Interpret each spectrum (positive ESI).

{"Spectrum": 1, "ParentMz": 392.2186, "Z": "1+", "productMz": [56.0496,69.0699,70.0651,72.0810,84.0443,84.0808,86.0964,116.0705,120.0808,136.0757,149.0237,150.0580,173.0918,183.1493,199.1076,211.1440,227.1020,245.1136,249.1599,277.1199,295.1653,392.2213], "RelativeIntensity": [1.03,1.44,100.00,1.26,3.19,1.66,22.14,3.84,3.14,5.72,1.23,1.29,1.62,29.44,2.11,18.48,2.91,2.10,1.84,1.17,2.44,6.66], "assignment": ["","","C4H8N+","","","","C5H12N+","","","C8H10NO+","","","","C10H19N2O+","","C11H19N2O2+ (C9H11NO3 lost)","","","","","","precursor"]}
Assignment: [M+H]+ of C20H29N3O5; a weak lead is Pro-Leu-Tyr, CC(C)CC(NC(=O)C1CCCN1)C(=O)NC(Cc1ccc(O)cc1)C(=O)O or something close to it. Eluted at 214 s.
Ranked candidates for C20H29N3O5 [M+H]+: Pro-Ile-Tyr, CCC(C)C(NC(=O)C1CCCN1)C(=O)NC(Cc1ccc(O)cc1)C(=O)O 25% | Pro-Leu-Tyr, CC(C)CC(NC(=O)C1CCCN1)C(=O)NC(Cc1ccc(O)cc1)C(=O)O 6% | not listed 69%

{"Spectrum": 2, "ParentMz": 756.4056, "Z": "1+", "productMz": [56.0497,61.0108,70.0651,72.0808,84.0447,84.0808,86.0964,87.0551,102.0550,104.0530,110.0713,115.0867,120.0809,127.0867,129.1022,130.0860,136.0758,143.1179,147.1129,167.0811,171.1128,184.1079,212.1029,226.1552,244.1656,455.2618,485.7377,756.4087], "RelativeIntensity": [12.29,6.28,100.00,9.55,8.30,22.02,26.71,3.39,3.08,18.19,7.54,4.48,6.19,2.94,16.09,5.65,4.25,8.61,8.60,4.50,3.47,3.70,13.96,4.33,16.98,9.95,2.77,53.42], "assignment": ["C3H6N+","C2H5S+","C4H8N+","C4H10N+","C4H6NO+","C5H10N+","C5H12N+","","","C4H10NS+","C5H8N3+","C5H11N2O+","C8H10N+","","C6H13N2O+","C6H12NO2+","C8H10NO+","C7H15N2O+","C6H15N2O2+","C8H11N2O2+","","","","","C11H22N3O3+","","","precursor"]}
Assignment: Tentative composition C33H58N9O9S+. Eluted at 216 s.

{"Spectrum": 3, "ParentMz": 318.2025, "productMz": [55.0545,60.0446,61.0108,69.0698,70.0652,71.0685,72.0808,74.0601,84.0807,86.0964,87.0553,87.0999,114.0663,114.0914,118.0685,118.0861,120.0641,128.1069,129.1023,132.1020,147.1129,159.1129,173.1286,187.1077,187.1446,201.1234,231.1707,244.1653], "RelativeIntensity": [4.67,38.26,12.17,3.67,63.28,4.14,57.57,3.96,14.10,100.00,21.45,3.41,5.46,11.84,23.75,5.98,3.43,8.69,5.11,5.45,4.43,69.14,96.00,28.42,4.18,32.76,3.67,8.53], "assignment": ["C4H7+","C2H6NO+","","","C4H8N+","","C4H10N+","","C5H10N+","C5H12N+","C3H7N2O+","","C4H8N3O+","C6H12NO+","","C5H12NO2+","","C7H14NO+ (C7H14N2O4 lost)","C6H13N2O+ (C8H15NO4 lost)","C6H14NO2+ (C8H14N2O3 lost)","C6H15N2O2+ (C8H13NO3 lost)","C7H15N2O2+ (C7H13NO3 lost)","C8H17N2O2+ (C6H11NO3 lost)","C8H15N2O3+ (C6H13NO2 lost)","C9H19N2O2+ (C5H9NO3 lost)","C9H17N2O3+ (C5H11NO2 lost)","","C11H22N3O3+ (C3H6O2 lost)"]}
Assignment: [M+H]+ of C14H27N3O5; a weak lead is Ser-Val-Leu, CC(C)CC(NC(=O)C(NC(=O)C(N)CO)C(C)C)C(=O)O or something close to it. Class: Carboxylic acids and derivatives. Eluted at 217 s.
Ranked candidates for C14H27N3O5 [M+H]+: Ser-Val-Ile, CCC(C)C(NC(=O)C(NC(=O)C(N)CO)C(C)C)C(=O)O 20% | Ser-Val-Leu, CC(C)CC(NC(=O)C(NC(=O)C(N)CO)C(C)C)C(=O)O 15% | Ser-Leu-Val, CC(C)CC(NC(=O)C(N)CO)C(=O)NC(C(=O)O)C(C)C 7% | not listed 58%

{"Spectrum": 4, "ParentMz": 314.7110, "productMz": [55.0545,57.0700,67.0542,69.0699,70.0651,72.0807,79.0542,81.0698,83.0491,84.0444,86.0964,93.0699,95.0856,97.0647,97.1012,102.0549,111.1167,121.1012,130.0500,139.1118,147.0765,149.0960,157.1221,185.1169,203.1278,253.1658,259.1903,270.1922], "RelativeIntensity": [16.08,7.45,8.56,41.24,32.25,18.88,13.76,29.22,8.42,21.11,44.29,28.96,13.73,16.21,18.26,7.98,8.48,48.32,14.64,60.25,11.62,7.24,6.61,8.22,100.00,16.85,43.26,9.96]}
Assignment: Fragments with one fitting formula: 111.1167 C8H15+, 102.0549 C4H8NO2+, 97.1012 C7H13+, 97.0647 C6H9O+, 95.0856 C7H11+, 93.0699 C7H9+, 86.0964 C5H12N+, 84.0444 C4H6NO+, 83.0491 C5H7O+, 81.0698 C6H9+, 79.0542 C6H7+, 72.0807 C4H10N+, 70.0651 C4H8N+, 69.0699 C5H9+, 67.0542 C5H7+, 57.0700 C4H9+, 55.0545 C4H7+. Often a marker: 86.0964 (leucine or isoleucine immonium), 84.0444 (glutamate or glutamine fragment), 70.0651 (proline immonium); isomers are possible. No formula scored well. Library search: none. Eluted at 217 s.

{"Spectrum": 5, "ParentMz": 346.1970, "productMz": [55.0545,69.0699,70.0651,72.0808,86.0964,87.0553,87.0997,88.0393,98.0234,118.0863,127.0867,132.1018,141.1023,142.0864,155.1179,156.1021,169.0973,183.1128,186.1239,187.1078,187.1268,200.1393,201.1236,201.1424,214.1187,215.1033,228.1348,229.1180], "RelativeIntensity": [8.83,9.34,10.89,73.49,100.00,6.28,5.51,13.44,6.22,6.06,13.88,5.44,18.02,10.34,7.82,8.95,6.16,7.51,19.32,35.89,9.28,15.64,54.49,7.18,8.78,10.06,5.65,13.64], "assignment": ["C4H7+","C5H9+","C4H8N+","C4H10N+","C5H12N+","C3H7N2O+","","C3H6NO2+","C4H4NO2+","C5H12NO2+","C6H11N2O+","C6H14NO2+","C7H13N2O+","C7H12NO2+","C8H15N2O+ (C7H13NO5 lost)","C8H14NO2+ (C7H14N2O4 lost)","C8H13N2O2+ (C7H15NO4 lost)","C9H15N2O2+ (C6H13NO4 lost)","C8H16N3O2+ (C7H12O4 lost)","C8H15N2O3+ (C7H13NO3 lost)","","C9H18N3O2+ (C6H10O4 lost)","C9H17N2O3+ (C6H11NO3 lost)","","C9H16N3O3+ (C6H12O3 lost)","C9H15N2O4+ (C6H13NO2 lost)","C10H18N3O3+ (C5H10O3 lost)","C10H17N2O4+ (C5H11NO2 lost)"]}
Assignment: [M+H]+ of C15H27N3O6; a weak lead is Asp-Leu-Val, CC(C)CC(NC(=O)C(N)CC(=O)O)C(=O)NC(C(=O)O)C(C)C or something close to it. Eluted at 218 s.
Ranked candidates for C15H27N3O6 [M+H]+: Asp-Leu-Val, CC(C)CC(NC(=O)C(N)CC(=O)O)C(=O)NC(C(=O)O)C(C)C 8% | Asp-Ile-Val, CCC(C)C(NC(=O)C(N)CC(=O)O)C(=O)NC(C(=O)O)C(C)C 7% | not listed 85%

{"Spectrum": 6, "ParentMz": 203.1393, "Z": "1+", "productMz": [69.0700,75.0551,86.0964,132.1020,143.1180,146.1176,171.1129,203.1403], "RelativeIntensity": [1.59,1.04,100.00,1.71,34.40,37.13,2.13,3.55], "assignment": ["","","C5H12N+ (C4H7NO3 lost)","","C7H15N2O+ (C2H4O2 lost)","C7H16NO2+ (C2H3NO lost)","","precursor"]}
Assignment: [M+H]+ of C9H18N2O3; a weak lead is methyl (2S)-2-[(2-aminoacetyl)amino]-4-methylpentanoate, COC(=O)C(CC(C)C)NC(=O)CN or something close to it. Class: Carboxylic acids and derivatives. Eluted at 220 s.
Ranked candidates for C9H18N2O3 [M+H]+: methyl (2S)-2-[(2-aminoacetyl)amino]-4-methylpentanoate, COC(=O)C(CC(C)C)NC(=O)CN 66% | methyl (2S,3S)-2-[(2-aminoacetyl)amino]-3-methylpentanoate, CCC(C)C(NC(=O)CN)C(=O)OC 3% | not listed 31%

{"Spectrum": 7, "ParentMz": 320.1631, "productMz": [56.0497,61.0109,68.0495,70.0652,72.0807,86.0964,104.0527,113.0710,116.0708,120.0809,127.0865,130.0652,132.0807,132.1020,133.0317,143.1180,150.0585,155.0815,159.0919,159.1133,161.0743,171.1125,172.0396,177.1018,189.0691,263.1389,303.1329,320.1616], "RelativeIntensity": [11.44,9.08,3.01,58.30,4.86,100.00,17.64,17.09,15.06,14.28,18.12,2.96,5.20,3.33,10.72,69.19,34.94,12.33,10.07,2.78,6.88,17.66,2.81,3.84,4.63,4.31,3.97,5.20], "assignment": ["C3H6N+","","","C4H8N+","C4H10N+","C5H12N+","","C5H9N2O+","C5H10NO2+","C8H10N+","C6H11N2O+ (C10H11NO3 lost)","","C9H10N+ (C7H12N2O4 lost)","","","C7H15N2O+ (C9H7NO3 lost)","","C7H11N2O2+ (C9H11NO2 lost)","C10H11N2+ (C6H11NO4 lost)","","","C8H15N2O2+ (C8H7NO2 lost)","","","C15H9+ (CH13N3O4 lost)","C14H19N2O3+ (C2H3NO lost)","","precursor"]}
Assignment: Tentative composition C16H22N3O4+. Eluted at 221 s.
Ranked candidates for C16H21N3O4 [M+H]+: Pro-Gly-Phe, O=C(CNC(=O)C1CCCN1)NC(Cc1ccccc1)C(=O)O 13% | Phe-Pro-Gly, NC(Cc1ccccc1)C(=O)N1CCCC1C(=O)NCC(=O)O 8% | Gly-Pro-Phe, NCC(=O)N1CCCC1C(=O)NC(Cc1ccccc1)C(=O)O 6% | not listed 73%

{"Spectrum": 8, "ParentMz": 364.1875, "Z": "1+", "productMz": [56.0497,70.0651,72.0807,74.0599,84.0443,84.0806,86.0963,101.0709,104.0526,110.0712,116.0707,120.0807,127.0868,130.0861,150.0576,157.0971,166.0864,171.1132,187.1439,199.1077,205.1003,215.1387,217.1175,217.1364,221.1277,249.1225,263.1391,364.1871], "RelativeIntensity": [5.61,100.00,2.69,14.45,4.14,2.79,15.22,4.28,4.41,2.46,6.42,12.85,2.47,2.00,2.15,4.44,3.93,9.19,9.09,10.36,4.01,3.76,2.61,2.83,5.88,2.98,23.13,15.14], "assignment": ["C3H6N+","C4H8N+","","C3H8NO+","C4H6NO+","","C5H12N+","C4H9N2O+","","","C5H10NO2+","C8H10N+","","","","C7H13N2O2+","","C8H15N2O2+ (C10H11NO3 lost)","C9H19N2O2+ (C9H7NO3 lost)","C9H15N2O3+ (C9H11NO2 lost)","C16H13+ (C2H13N3O5 lost)","","","","C12H17N2O2+ (C6H9NO3 lost)","","C14H19N2O3+ (C4H7NO2 lost)","precursor"]}
Assignment: [M+H]+ of C18H25N3O5; probably Thr-Pro-Phe, CC(O)C(N)C(=O)N1CCCC1C(=O)NC(Cc1ccccc1)C(=O)O or a near isomer. Class: Polypeptides. Eluted at 222 s.
Ranked candidates for C18H25N3O5 [M+H]+: Thr-Pro-Phe, CC(O)C(N)C(=O)N1CCCC1C(=O)NC(Cc1ccccc1)C(=O)O 72% | not listed 28%

{"Spectrum": 9, "ParentMz": 304.1656, "productMz": [55.0545,70.0651,72.0808,73.0840,86.0964,87.0996,98.0599,113.0596,116.0706,118.0501,130.0652,132.0808,142.0649,143.1181,144.0809,146.0603,157.1328,159.0916,160.0756,170.0602,188.0706,194.1177,205.0972,212.1281,258.1331,259.1436,287.1389,304.1652], "RelativeIntensity": [12.61,5.10,82.03,5.81,18.14,5.08,7.35,11.25,10.96,3.74,23.84,57.86,7.76,4.23,40.72,14.75,3.99,100.00,6.50,19.54,39.31,4.25,32.96,4.10,5.73,4.16,58.25,21.63], "assignment": ["C4H7+","C4H8N+","C4H10N+","","C5H12N+","","C5H8NO+","C6H9O2+ (C10H13N3O lost)","C5H10NO2+ (C11H12N2O lost)","","C9H8N+ (C7H14N2O3 lost)","C9H10N+ (C7H12N2O3 lost)","C10H8N+ (C6H14N2O3 lost)","C7H15N2O+ (C9H7NO2 lost)","C10H10N+ (C6H12N2O3 lost)","C9H8NO+ (C7H14N2O2 lost)","","C10H11N2+ (C6H11NO3 lost)","C10H10NO+ (C6H12N2O2 lost)","C11H8NO+ (C5H14N2O2 lost)","C11H10NO2+ (C5H12N2O lost)","C11H16NO2+ (C5H6N2O lost)","C11H13N2O2+ (C5H9NO lost)","C11H18NO3+ (C5H4N2 lost)","","C15H19N2O2+ (CH3NO lost)","C16H19N2O3+ (NH3 lost)","precursor"]}
Assignment: [M+H]+ of C16H21N3O3; probably Val-trp, CC(C)C(N)C(=O)NC(Cc1c[nH]c2ccccc12)C(=O)O or a near isomer. Class: Carboxylic acids and derivatives. Eluted at 223 s.
Ranked candidates for C16H21N3O3 [M+H]+: Val-trp, CC(C)C(N)C(=O)NC(Cc1c[nH]c2ccccc12)C(=O)O 73% | tryptophylvaline, CC(C)C(NC(=O)C(N)Cc1c[nH]c2ccccc12)C(=O)O 4% | 2-(2-aminopentanoylamino)-3-(1H-indol-3-yl)propanoic acid, CCCC(N)C(=O)NC(Cc1c[nH]c2ccccc12)C(=O)O 3% | not listed 20%

{"Spectrum": 10, "ParentMz": 407.2654, "Z": "1+", "productMz": [56.0497,70.0651,72.0807,84.0443,84.0807,85.0649,86.0964,91.0594,96.0808,100.0216,101.1073,102.0914,110.0714,120.0807,129.1022,152.1440,156.0478,166.0863,197.1649,224.1759,225.1591,233.1646,242.1863,243.0790,264.1425,279.1703,390.2379,407.2646], "RelativeIntensity": [4.36,10.71,4.58,1.24,100.00,2.32,23.51,1.61,1.55,9.47,3.84,1.19,3.26,13.68,58.79,1.31,4.09,1.60,4.08,2.23,1.54,3.53,7.32,3.14,1.28,2.78,1.41,27.51], "assignment": ["C3H6N+","C4H8N+","C4H10N+","","C5H10N+","","C5H12N+","","","","","","","C8H10N+","C6H13N2O+","","","","C11H21N2O+","","","","C12H24N3O2+ (C9H11NO2 lost)","","","","","precursor"]}
Assignment: Ion C21H35N4O4+, likely [M+H]+ of C21H34N4O4; structure open. Class: Polypeptides. Eluted at 225 s.
Ranked candidates for C21H34N4O4 [M+H]+: Lys-Leu-Phe, CC(C)CC(NC(=O)C(N)CCCCN)C(=O)NC(Cc1ccccc1)C(=O)O 17% | Lys-Ile-Phe, CCC(C)C(NC(=O)C(N)CCCCN)C(=O)NC(Cc1ccccc1)C(=O)O 12% | Leu-Lys-Phe, CC(C)CC(N)C(=O)NC(CCCCN)C(=O)NC(Cc1ccccc1)C(=O)O 5% | not listed 66%

{"Spectrum": 11, "ParentMz": 417.2346, "productMz": [55.0544,69.0699,70.0652,72.0808,74.0600,84.0444,86.0964,102.0550,110.0713,120.0808,129.1020,132.1021,141.0659,143.1179,157.1335,159.0767,171.1130,173.1288,185.1285,187.0718,201.1226,215.1387,217.1551,229.1190,231.1701,233.1495,286.1393,298.2118], "RelativeIntensity": [2.88,3.86,8.50,36.69,2.79,4.36,100.00,2.32,7.50,4.02,2.36,2.25,2.06,4.21,17.32,2.07,2.49,3.29,16.00,3.48,3.94,6.14,2.53,1.86,2.02,13.11,2.27,3.47], "assignment": ["","","C4H8N+","C4H10N+","","C4H6NO+","C5H12N+","","C5H8N3+","C8H10N+","","","","C7H15N2O+","C8H17N2O+","","","","C9H17N2O2+","","","C10H19N2O3+","","","","C10H21N2O4+ (C8H12N2O3 lost)","",""]}
Assignment: Ion C18H33N4O7+, likely [M+H]+ of C18H32N4O7; structure open. Eluted at 226 s.

{"Spectrum": 12, "ParentMz": 332.2182, "Z": "1+", "productMz": [55.0545,56.0497,58.0653,69.0697,70.0651,72.0808,74.0600,79.0542,81.0700,84.0444,86.0964,93.0696,97.0648,101.0710,111.0915,121.1011,128.1071,132.1020,139.1116,142.1221,173.1286,187.1443,201.1235,203.1273,215.1389,233.1498,259.1901,314.2059], "RelativeIntensity": [9.44,7.45,3.46,8.26,4.28,100.00,50.20,3.27,6.53,7.04,50.63,6.60,3.79,9.54,3.42,12.78,23.69,10.91,14.78,4.07,58.20,20.84,54.74,19.04,12.44,21.31,16.66,4.86], "assignment": ["C4H7+","C3H6N+","","C5H9+","C4H8N+","C4H10N+","C3H8NO+","","C6H9+","C4H6NO+","C5H12N+","C7H9+","","C4H9N2O+","","C9H13+","C7H14NO+","C6H14NO2+","C9H15O+ (C6H15N3O4 lost)","C8H16NO+ (C7H14N2O4 lost)","C8H17N2O2+ (C7H13NO3 lost)","C9H19N2O2+ (C6H11NO3 lost)","C9H17N2O3+ (C6H13NO2 lost)","C10H19O4+ (C5H11N3O lost)","C10H19N2O3+ (C5H11NO2 lost)","C10H21N2O4+ (C5H9NO lost)","C14H27O4+ (CH3N3O lost)",""]}
Assignment: Ion C15H30N3O5+, likely [M+H]+ of C15H29N3O5; structure open. Eluted at 226 s.
Ranked candidates for C15H29N3O5 [M+H]+: Leu-Thr-Val, CC(C)CC(N)C(=O)NC(C(=O)NC(C(=O)O)C(C)C)C(C)O 7% | Val-Thr-Leu, CC(C)CC(NC(=O)C(NC(=O)C(N)C(C)C)C(C)O)C(=O)O 7% | not listed 86%

{"Spectrum": 13, "ParentMz": 631.3683, "productMz": [55.0545,56.0497,69.0699,70.0651,72.0808,74.0599,84.0444,84.0807,86.0964,102.0550,110.0712,120.0809,129.1023,143.1180,169.1340,171.1128,173.0921,187.1442,213.1599,215.1391,254.1496,272.1599,357.2476,367.2333,385.2430,466.3011,484.3163,631.3731], "RelativeIntensity": [8.16,6.02,6.43,31.88,100.00,18.51,13.44,18.32,74.95,6.41,16.43,6.45,7.59,17.61,7.38,24.60,6.08,15.95,5.76,9.25,27.27,13.56,7.46,15.30,17.49,6.98,12.74,10.66], "assignment": ["C4H7+","C3H6N+","C5H9+","C4H8N+","C4H10N+","C3H8NO+","C4H6NO+","C5H10N+","C5H12N+","C4H8NO2+","C5H8N3+","C8H10N+","C6H13N2O+","C7H15N2O+","C9H17N2O+","C8H15N2O2+","C7H13N2O3+","C9H19N2O2+","C11H21N2O2+","C10H19N2O3+","C12H20N3O3+","C12H22N3O4+","","","","","","precursor"]}
Assignment: Tentative composition C28H51N6O10+. Eluted at 227 s.

{"Spectrum": 14, "ParentMz": 360.1927, "productMz": [55.0545,56.0496,69.0699,70.0651,72.0808,84.0444,86.0964,102.0549,104.0527,116.0706,118.0863,120.0809,129.1025,132.1020,143.1178,183.1135,197.1284,201.1233,211.1450,213.1232,215.1393,217.1336,229.1181,231.1703,243.1338,245.1287,247.1104,263.1384], "RelativeIntensity": [7.97,3.11,3.07,96.78,100.00,19.41,69.24,10.70,3.74,12.40,6.78,14.01,2.68,10.47,3.71,2.70,7.02,15.76,3.16,5.90,4.03,15.84,26.39,8.34,11.41,13.62,4.49,5.95], "assignment": ["C4H7+","","","C4H8N+","C4H10N+","C4H6NO+","C5H12N+","C4H8NO2+","","C5H10NO2+","C5H12NO2+","C8H10N+","","C6H14NO2+","","","C10H17N2O2+ (C9H9NO2 lost)","C9H17N2O3+ (C10H9NO lost)","","C10H17N2O3+ (C9H9NO lost)","C10H19N2O3+ (C9H7NO lost)","C13H17N2O+ (C6H9NO3 lost)","C10H17N2O4+ (C9H9N lost)","","C11H19N2O4+ (C8H7N lost)","C14H17N2O2+ (C5H9NO2 lost)","","C14H19N2O3+ (C5H7NO lost)"]}
Assignment: [M+H]+ of C19H25N3O4; a weak lead is Phe-Pro-Pro, NC(Cc1ccccc1)C(=O)N1CCCC1C(=O)N1CCCC1C(=O)O or something close to it. This scan alone may not settle the call. Eluted at 228 s.
Ranked candidates for C19H25N3O4 [M+H]+: Phe-Pro-Pro, NC(Cc1ccccc1)C(=O)N1CCCC1C(=O)N1CCCC1C(=O)O 64% | not listed 36%

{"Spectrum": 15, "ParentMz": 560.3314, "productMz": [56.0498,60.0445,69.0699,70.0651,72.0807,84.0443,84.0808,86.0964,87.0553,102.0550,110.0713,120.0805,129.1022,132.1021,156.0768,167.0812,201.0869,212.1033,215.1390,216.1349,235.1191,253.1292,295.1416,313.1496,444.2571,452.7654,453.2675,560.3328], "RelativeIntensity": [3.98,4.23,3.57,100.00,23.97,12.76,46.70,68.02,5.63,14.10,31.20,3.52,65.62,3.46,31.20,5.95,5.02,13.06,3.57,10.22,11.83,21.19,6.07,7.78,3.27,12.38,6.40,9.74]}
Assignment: Fragments with one fitting formula: 156.0768 C6H10N3O2+, 129.1022 C6H13N2O+, 110.0713 C5H8N3+, 102.0550 C4H8NO2+, 87.0553 C3H7N2O+, 86.0964 C5H12N+, 84.0808 C5H10N+, 84.0443 C4H6NO+, 72.0807 C4H10N+, 70.0651 C4H8N+. Often a marker: 110.0713 (histidine immonium), 86.0964 (leucine or isoleucine immonium), 84.0808 (lysine or pipecolate immonium); isomers are possible. No formula scored well. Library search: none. Eluted at 229 s.

{"Spectrum": 16, "ParentMz": 302.1501, "Z": "1+", "productMz": [55.0545,70.0651,72.0808,86.0964,114.0550,115.0543,116.0706,125.0710,130.0652,132.0809,132.1019,142.0653,143.1180,144.0808,156.1025,157.1337,159.0917,160.0756,161.0596,170.0601,171.0764,171.1127,172.0756,185.1287,221.0809,257.1285,285.1234,302.1496], "RelativeIntensity": [2.30,48.07,24.02,20.65,24.15,3.34,22.02,5.52,18.08,46.83,3.22,6.58,10.88,14.93,2.59,7.54,100.00,5.47,5.41,22.55,4.96,8.67,4.99,3.38,2.54,4.05,55.91,11.79], "assignment": ["","C4H8N+","C4H10N+","C5H12N+","C5H8NO2+ (C11H12N2O lost)","","C5H10NO2+ (C11H10N2O lost)","C6H9N2O+ (C10H11NO2 lost)","C9H8N+ (C7H12N2O3 lost)","C9H10N+ (C7H10N2O3 lost)","","C10H8N+ (C6H12N2O3 lost)","C7H15N2O+ (C9H5NO2 lost)","C10H10N+ (C6H10N2O3 lost)","","","C10H11N2+ (C6H9NO3 lost)","C10H10NO+ (C6H10N2O2 lost)","C10H9O2+ (C6H11N3O lost)","C11H8NO+ (C5H12N2O2 lost)","C7H11N2O3+ (C9H9N lost)","C8H15N2O2+ (C8H5NO lost)","C11H10NO+ (C5H10N2O2 lost)","","","C15H17N2O2+ (CH3NO lost)","C16H17N2O3+ (NH3 lost)","precursor"]}
Assignment: [M+H]+ of C16H19N3O3; probably trp-pro, NC(Cc1c[nH]c2ccccc12)C(=O)N1CCCC1C(=O)O or a near isomer. Class: Carboxylic acids and derivatives. Eluted at 230 s.
Ranked candidates for C16H19N3O3 [M+H]+: trp-pro, NC(Cc1c[nH]c2ccccc12)C(=O)N1CCCC1C(=O)O 80% | not listed 20%

{"Spectrum": 17, "ParentMz": 328.2232, "Z": "1+", "productMz": [55.0545,70.0652,72.0808,86.0964,116.0708,169.1336,183.1492,197.1287,211.1440,213.1598,215.1392,229.1545,231.1707,328.2230], "RelativeIntensity": [1.00,100.00,10.78,11.75,4.22,18.77,4.85,14.65,5.29,2.60,18.98,5.41,2.07,14.09], "assignment": ["","C4H8N+","C4H10N+","C5H12N+","C5H10NO2+","C9H17N2O+ (C7H13NO3 lost)","C10H19N2O+ (C6H11NO3 lost)","C10H17N2O2+ (C6H13NO2 lost)","C11H19N2O2+ (C5H11NO2 lost)","","C10H19N2O3+ (C6H11NO lost)","C11H21N2O3+ (C5H9NO lost)","","precursor"]}
Assignment: [M+H]+ of C16H29N3O4; a weak lead is CCC(C)C(NC(=O)C1CCCN1C(=O)C(N)C(C)C)C(=O)O or something close to it. Eluted at 230 s.
Ranked candidates for C16H29N3O4 [M+H]+: Ile-Pro-Val, CCC(C)C(N)C(=O)N1CCCC1C(=O)NC(C(=O)O)C(C)C 28% | Leu-Pro-Val, CC(C)CC(N)C(=O)N1CCCC1C(=O)NC(C(=O)O)C(C)C 10% | CCC(C)C(NC(=O)C1CCCN1C(=O)C(N)C(C)C)C(=O)O 3% | not listed 59%

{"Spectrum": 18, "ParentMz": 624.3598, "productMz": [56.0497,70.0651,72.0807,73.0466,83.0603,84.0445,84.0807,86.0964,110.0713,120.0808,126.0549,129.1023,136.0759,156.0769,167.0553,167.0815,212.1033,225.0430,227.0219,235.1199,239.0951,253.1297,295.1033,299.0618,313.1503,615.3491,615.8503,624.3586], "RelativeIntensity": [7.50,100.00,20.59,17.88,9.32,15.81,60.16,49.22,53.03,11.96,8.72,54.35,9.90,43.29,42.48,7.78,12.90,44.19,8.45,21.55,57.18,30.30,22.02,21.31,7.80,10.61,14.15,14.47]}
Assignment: Fragments with one fitting formula: 167.0815 C8H11N2O2+, 156.0769 C6H10N3O2+, 136.0759 C8H10NO+, 129.1023 C6H13N2O+, 126.0549 C6H8NO2+, 120.0808 C8H10N+, 110.0713 C5H8N3+, 86.0964 C5H12N+, 84.0807 C5H10N+, 84.0445 C4H6NO+, 83.0603 C4H7N2+, 72.0807 C4H10N+, 70.0651 C4H8N+, 56.0497 C3H6N+. Often a marker: 110.0713 (histidine immonium), 86.0964 (leucine or isoleucine immonium), 84.0807 (lysine or pipecolate immonium); isomers are possible. No formula scored well. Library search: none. Eluted at 231 s.

{"Spectrum": 19, "ParentMz": 336.1919, "Z": "1+", "productMz": [55.0545,56.0497,70.0653,72.0808,84.0809,86.0965,100.0759,103.0542,104.0528,118.0648,120.0808,130.0656,143.1180,146.0599,159.0917,166.0864,170.0606,171.1129,188.0711,191.1178,205.0976,233.1636,237.1239,243.0249,265.1545,319.1117], "RelativeIntensity": [5.22,2.52,4.49,100.00,1.39,4.10,1.59,1.68,3.54,1.36,39.89,1.23,69.63,1.17,2.75,18.49,1.37,37.67,3.12,2.93,2.40,1.17,1.73,1.02,1.50,1.40], "assignment": ["C4H7+","","C4H8N+","C4H10N+","","C5H12N+","","","","","C8H10N+","","C7H15N2O+ (C10H11NO3 lost)","","","C9H12NO2+ (C8H14N2O2 lost)","","C8H15N2O2+ (C9H11NO2 lost)","","","","","","","",""]}
Assignment: [M+H]+ of C17H25N3O4; a weak lead is Ala-Val-Phe, CC(N)C(=O)NC(C(=O)NC(Cc1ccccc1)C(=O)O)C(C)C or something close to it. Class: Polypeptides. Eluted at 232 s.
Ranked candidates for C17H25N3O4 [M+H]+: Ala-Val-Phe, CC(N)C(=O)NC(C(=O)NC(Cc1ccccc1)C(=O)O)C(C)C 25% | Val-Ala-Phe, CC(NC(=O)C(N)C(C)C)C(=O)NC(Cc1ccccc1)C(=O)O 7% | not listed 68%

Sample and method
Source: Mus musculus
Mass spectrometer: Q Exactive
Preparation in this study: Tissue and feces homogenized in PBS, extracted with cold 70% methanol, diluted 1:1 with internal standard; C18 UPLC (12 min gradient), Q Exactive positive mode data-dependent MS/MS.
Extract: 70% methanol
Genotype: heterozygous Baat knockout
Material: feces
Data set: BAAT knockout mouse metabolome
Tags: Mouse, bile acid, BAAT
